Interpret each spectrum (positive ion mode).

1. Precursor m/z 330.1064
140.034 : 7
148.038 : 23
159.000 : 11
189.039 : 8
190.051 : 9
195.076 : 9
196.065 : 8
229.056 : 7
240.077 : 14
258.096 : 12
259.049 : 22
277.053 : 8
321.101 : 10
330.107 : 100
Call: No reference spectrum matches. Formula: undetermined. By mass alone: 140.034 C6H6NO3+. Observed at 2.0 min.

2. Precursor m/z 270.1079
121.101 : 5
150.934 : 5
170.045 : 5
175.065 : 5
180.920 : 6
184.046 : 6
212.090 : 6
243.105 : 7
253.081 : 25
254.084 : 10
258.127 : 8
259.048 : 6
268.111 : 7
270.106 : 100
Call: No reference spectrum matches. Formula: undetermined. Mass differences fit NH3 to 253.081. By mass alone: 121.101 C9H13+. Observed at 2.5 min.

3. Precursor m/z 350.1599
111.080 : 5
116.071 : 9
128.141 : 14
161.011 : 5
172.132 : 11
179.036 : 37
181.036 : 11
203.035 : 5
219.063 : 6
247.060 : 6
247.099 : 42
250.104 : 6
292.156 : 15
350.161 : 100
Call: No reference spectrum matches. Formula: undetermined. By mass alone: 116.071 C5H10NO2+, 111.080 C7H11O+. Observed at 2.7 min.

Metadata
Organism: Homo sapiens
Instrument: maXis impact HD
Extract: 90% ethanol-water
Method: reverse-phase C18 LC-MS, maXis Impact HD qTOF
Material: stool (fecal swab)
Dataset: American Gut Phase 1 - Metabolomics
Keywords: human, stool, fecal, metabolome
